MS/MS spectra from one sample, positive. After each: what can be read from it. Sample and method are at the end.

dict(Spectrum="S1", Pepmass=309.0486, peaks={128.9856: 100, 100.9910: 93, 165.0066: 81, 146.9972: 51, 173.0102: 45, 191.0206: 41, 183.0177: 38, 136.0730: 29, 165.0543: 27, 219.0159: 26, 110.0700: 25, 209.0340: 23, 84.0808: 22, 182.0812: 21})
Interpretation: Likely calcium adduct ion: CaC9H17O9+. It comes off at 20 s.

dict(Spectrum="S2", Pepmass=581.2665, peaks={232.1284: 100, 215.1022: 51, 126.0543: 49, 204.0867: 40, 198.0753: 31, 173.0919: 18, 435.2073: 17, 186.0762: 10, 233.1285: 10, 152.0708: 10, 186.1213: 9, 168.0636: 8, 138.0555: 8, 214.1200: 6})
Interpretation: Neutral losses: C6H10O4 to 435.2073. Low-mass fragments fit 152.0708 C8H10NO2+, 138.0555 C7H8NO2+. No formula scored well. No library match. It comes off at 26 s.

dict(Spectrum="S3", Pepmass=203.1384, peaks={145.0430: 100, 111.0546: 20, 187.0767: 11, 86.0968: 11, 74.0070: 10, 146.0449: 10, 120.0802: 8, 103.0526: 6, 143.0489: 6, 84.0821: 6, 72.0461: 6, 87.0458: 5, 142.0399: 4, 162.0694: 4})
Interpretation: Composition C9H19N2O3+; not identified further. A better scan would help confirm this. Much of the strong signal is not assigned to this ion. It comes off at 28 s.

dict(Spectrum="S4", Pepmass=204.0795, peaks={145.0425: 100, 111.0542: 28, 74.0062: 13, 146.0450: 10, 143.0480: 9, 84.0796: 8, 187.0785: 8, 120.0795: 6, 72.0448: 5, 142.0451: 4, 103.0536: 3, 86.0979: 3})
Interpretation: Low-mass fragments fit 111.0542 C5H7N2O+. Formula candidates: C7H14N3O2S+, score 0.15. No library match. It comes off at 28 s.

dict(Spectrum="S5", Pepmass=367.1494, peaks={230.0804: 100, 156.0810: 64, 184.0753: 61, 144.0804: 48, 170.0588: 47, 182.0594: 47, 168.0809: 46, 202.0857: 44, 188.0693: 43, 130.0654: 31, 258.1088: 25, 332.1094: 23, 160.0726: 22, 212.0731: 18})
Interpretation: Low-mass fragments fit 156.0810 C11H10N+, 144.0804 C10H10N+, 130.0654 C9H8N+. Possible markers: 130.0654 (indole methylene). No formula scored well. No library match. It comes off at 32 s.

dict(Spectrum="S6", Pepmass=696.3306, peaks={228.1348: 100, 200.1390: (99, "C9H18N3O2+"), 347.1909: (51, "C14H27N4O6+"), 126.0541: (50, "C6H8NO2+"), 204.0868: 35, 431.2133: 22, 550.2708: (21, "C22H40N5O11+"), 186.0761: 17, 330.1655: (13, "C14H24N3O6+"), 201.1422: 12, 313.1382: (12, "C14H21N2O6+"), 183.1142: 11, 229.1378: 10, 551.2717: 10})
Interpretation: C28H50N5O15+; most likely C28H49N5O15 as [M+H]+. No structure assigned. It comes off at 50 s.
Structure candidates for C28H49N5O15 [M+H]+, most likely first: CC(=O)NC1C(NC(=O)CC(N)C(=O)NC(CC(C)C)C(=O)NC(C(=O)O)C(C)OC2OC(C)C(O)C(O)C2O)OC(CO)C(O)C1O (in silico) (0.12); something else (0.88)

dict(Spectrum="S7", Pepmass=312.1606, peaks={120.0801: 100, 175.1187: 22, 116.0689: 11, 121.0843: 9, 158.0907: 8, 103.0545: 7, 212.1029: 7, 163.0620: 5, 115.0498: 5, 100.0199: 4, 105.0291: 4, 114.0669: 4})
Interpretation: Low-mass fragments fit 120.0801 C8H10N+, 103.0545 C8H7+. Possible markers: 120.0801 (phenylalanine immonium). No formula scored well. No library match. It comes off at 53 s.

dict(Spectrum="S8", Pepmass=595.2839, peaks={246.1442: (100, "C10H20N3O4+"), 204.0860: (53, "C8H14NO5+"), 229.1180: (52, "C10H17N2O4+"), 126.0551: (46, "C6H8NO2+"), 212.0905: (24, "C10H14NO4+"), 449.2214: 18, 200.1389: (13, "C9H18N3O2+"), 187.1068: (13, "C8H15N2O3+"), 247.1489: 11, 132.1012: (11, "C6H14NO2+"), 166.0872: 10, 186.0762: (9, "C8H12NO4+"), 138.0555: (8, "C7H8NO2+"), 168.0644: (8, "C8H10NO3+")})
Interpretation: C24H43N4O13+; most likely C24H42N4O13 as [M+H]+. No structure assigned. It comes off at 55 s.

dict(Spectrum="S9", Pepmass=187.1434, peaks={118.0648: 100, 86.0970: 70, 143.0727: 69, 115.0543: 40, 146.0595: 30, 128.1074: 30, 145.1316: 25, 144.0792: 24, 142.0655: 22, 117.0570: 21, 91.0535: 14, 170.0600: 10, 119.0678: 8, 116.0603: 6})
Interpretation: Tentatively N-(5-acetamidopentyl)acetamide, CC(=O)NCCCCCNC(C)=O (C9H18N2O2, [M+H]+). Much of the strong signal is not assigned to this ion. It comes off at 66 s.

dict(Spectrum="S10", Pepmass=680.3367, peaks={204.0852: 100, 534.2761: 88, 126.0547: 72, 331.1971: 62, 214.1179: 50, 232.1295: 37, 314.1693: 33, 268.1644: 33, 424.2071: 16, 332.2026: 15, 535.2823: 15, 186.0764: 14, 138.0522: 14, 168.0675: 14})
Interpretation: Neutral losses: C6H10O4 to 534.2761. Low-mass fragments fit 126.0547 C6H8NO2+. No formula scored well. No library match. It comes off at 142 s.

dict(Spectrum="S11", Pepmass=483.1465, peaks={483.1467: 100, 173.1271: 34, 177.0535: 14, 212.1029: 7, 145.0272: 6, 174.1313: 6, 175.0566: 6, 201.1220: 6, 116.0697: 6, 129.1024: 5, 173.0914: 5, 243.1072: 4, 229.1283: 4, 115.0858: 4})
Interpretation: Low-mass fragments fit 173.0914 C7H13N2O3+, 129.1024 C6H13N2O+, 116.0697 C5H10NO2+, 115.0858 C5H11N2O+. No formula scored well. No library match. It comes off at 178 s.

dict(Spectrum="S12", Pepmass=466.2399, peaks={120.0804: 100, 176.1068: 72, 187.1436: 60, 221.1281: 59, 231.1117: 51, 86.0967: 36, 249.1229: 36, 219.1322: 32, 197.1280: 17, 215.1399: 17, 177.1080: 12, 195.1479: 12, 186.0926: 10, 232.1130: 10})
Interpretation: Low-mass fragments fit 120.0804 C8H10N+, 86.0967 C5H12N+. Possible markers: 120.0804 (phenylalanine immonium), 86.0967 (leucine or isoleucine immonium). No formula scored well. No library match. It comes off at 183 s.

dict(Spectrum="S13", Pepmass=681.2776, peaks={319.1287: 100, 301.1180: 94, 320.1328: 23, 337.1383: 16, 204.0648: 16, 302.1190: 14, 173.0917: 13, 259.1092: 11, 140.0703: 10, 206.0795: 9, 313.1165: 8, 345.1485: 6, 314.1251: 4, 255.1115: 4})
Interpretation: Low-mass fragments fit 173.0917 C7H13N2O3+, 140.0703 C7H10NO2+. No formula scored well. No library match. It comes off at 199 s.

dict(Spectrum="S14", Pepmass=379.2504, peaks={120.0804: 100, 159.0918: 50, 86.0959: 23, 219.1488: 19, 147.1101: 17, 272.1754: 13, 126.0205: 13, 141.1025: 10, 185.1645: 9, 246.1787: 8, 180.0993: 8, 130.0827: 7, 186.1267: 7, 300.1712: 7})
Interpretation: Low-mass fragments fit 141.1025 C7H13N2O+, 120.0804 C8H10N+, 86.0959 C5H12N+. Possible markers: 120.0804 (phenylalanine immonium), 86.0959 (leucine or isoleucine immonium). Formula candidates: C22H36ClN2O+, score 0.09. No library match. It comes off at 216 s.

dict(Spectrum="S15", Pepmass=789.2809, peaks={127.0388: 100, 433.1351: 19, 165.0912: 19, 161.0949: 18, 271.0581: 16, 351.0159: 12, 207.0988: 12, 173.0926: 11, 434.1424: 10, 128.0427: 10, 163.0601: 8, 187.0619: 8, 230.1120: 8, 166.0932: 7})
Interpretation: Low-mass fragments fit 165.0912 C10H13O2+, 127.0388 C6H7O3+. No formula scored well. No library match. It comes off at 229 s.

dict(Spectrum="S16", Pepmass=530.2777, peaks={351.2301: (100, "C24H31O2+"), 148.0031: 85, 209.1323: (85, "C16H17+"), 409.2343: 85, 476.2451: (83, "C26H38NO5S+"), 333.2216: (79, "C24H29O+"), 460.2490: 37, 126.0219: (34, "C2H8NO3S+"), 335.2354: (33, "C24H31O+"), 208.0646: 29, 498.2301: 27, 227.1434: (24, "C16H19O+"), 478.2576: 23, 334.2244: 23})
Interpretation: Ion formula probably C26H44NO8S+. Another ion of the same compound would help confirm this. It comes off at 247 s.

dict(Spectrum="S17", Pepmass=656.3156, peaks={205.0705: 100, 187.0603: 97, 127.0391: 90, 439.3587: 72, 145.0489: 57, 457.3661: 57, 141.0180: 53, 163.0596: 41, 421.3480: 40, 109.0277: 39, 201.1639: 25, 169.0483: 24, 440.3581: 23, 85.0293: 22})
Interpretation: Low-mass fragments fit 127.0391 C6H7O3+. No formula scored well. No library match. It comes off at 249 s.

dict(Spectrum="S18", Pepmass=813.4648, peaks={457.3684: (100, "C30H49O3+"), 439.3567: (93, "C30H47O2+"), 141.0176: (58, "C6H5O4+"), 421.3455: (51, "C30H45O+"), 440.3630: 39, 458.3715: 29, 163.0597: (29, "C6H11O5+"), 219.1729: (23, "C15H23O+"), 159.0285: (23, "C6H7O5+"), 422.3517: 21, 233.1874: 17, 161.1318: (15, "C12H17+"), 177.0394: (15, "C6H9O6+"), 189.1642: (15, "C14H21+")})
Interpretation: Tentatively Kudzusaponin SA1, CC1(C)CC2C3=CCC4C5(C)CCC(OC6OC(C(=O)O)C(O)C(O)C6OC6OC(CO)C(O)C(O)C6O)C(C)(CO)C5CCC4(C)C3(C)CCC2(C)C(O)C1O or a related isomer (C42H68O15, [M+H]+). It comes off at 270 s.
Structure candidates for C42H68O15 [M+H]+, most likely first: Kudzusaponin SA1, CC1(C)CC2C3=CCC4C5(C)CCC(OC6OC(C(=O)O)C(O)C(O)C6OC6OC(CO)C(O)C(O)C6O)C(C)(CO)C5CCC4(C)C3(C)CCC2(C)C(O)C1O (0.35); CC1(CO)CCC2(CO)C(O)CC3(C)C(=CCC4C5(C)CCC(OC6OC(C(=O)O)C(O)C(OC7OC(CO)C(O)C(O)C7O)C6O)C(C)(C)C5CCC43C)C2C1 (0.04); CC1(CO)CC(O)C2(C)CCC3(C)C(=CCC4C5(C)CCC(OC6OC(C(=O)O)C(O)C(O)C6OC6OC(CO)C(O)C(O)C6O)C(C)(CO)C5CCC43C)C2C1 (0.04); something else (0.57)

dict(Spectrum="S19", Pepmass=999.5179, peaks={423.3625: (100, "C30H47O+"), 424.3646: 42, 433.3359: 26, 405.3528: (23, "C30H45+"), 429.2604: (15, "C26H37O5+"), 581.3889: (15, "C29H57O11+"), 594.2787: 14, 415.3169: 12, 406.3549: 11, 527.3691: 10, 305.0872: (9, "C12H17O9+"), 229.1926: 9, 217.1940: (8, "C16H25+"), 599.3971: (8, "C29H59O12+")})
Interpretation: Ion formula probably C50H79O20+. A better scan would help confirm this. It comes off at 314 s.

dict(Spectrum="S20", Pepmass=1059.5720, peaks={423.3624: (100, "C30H47O+"), 424.3653: 30, 405.3512: (24, "C30H45+"), 217.1936: (15, "C16H25+"), 599.3945: (14, "C36H55O7+"), 141.0177: (13, "C6H5O4+"), 175.1474: (11, "C13H19+"), 425.3630: (11, "C26H49O4+"), 147.0629: 10, 581.3857: 9, 205.1955: (7, "C15H25+"), 203.1764: 6, 177.1626: (6, "C13H21+"), 135.1163: (6, "C10H15+")})
Interpretation: C53H87O21+; most likely C53H86O21 as [M+H]+. No structure assigned. It comes off at 366 s.

dict(Spectrum="S21", Pepmass=480.3082, peaks={308.2941: (100, "C20H38NO+"), 309.2992: 13, 165.0910: (13, "C10H13O2+"), 104.1068: (12, "C5H14NO+"), 184.0714: 9, 240.1011: 7, 86.0947: 6, 181.0303: 5, 124.9974: 5, 301.2212: 4, 149.1021: 4})
Interpretation: Tentatively GP-NAE 18:1, CCCCCCCCC=CCCCCCCCC(=O)NCCOP(=O)(O)OCC(O)CO or a related isomer (C23H46NO7P, [M+H]+). Class: Glycerophospholipids. It comes off at 405 s.
Structure candidates for C23H46NO7P [M+H]+, most likely first: GP-NAE 18:1, CCCCCCCCC=CCCCCCCCC(=O)NCCOP(=O)(O)OCC(O)CO (0.59); something else (0.41)

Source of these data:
Organism or sample type: Acinonyx jubatus
Mass spectrometer: maXis
Treatment: beef-only diet
Extract: 50% methanol
Material: feces
Method: C18 UHPLC, maXis Q-TOF, positive mode
Title: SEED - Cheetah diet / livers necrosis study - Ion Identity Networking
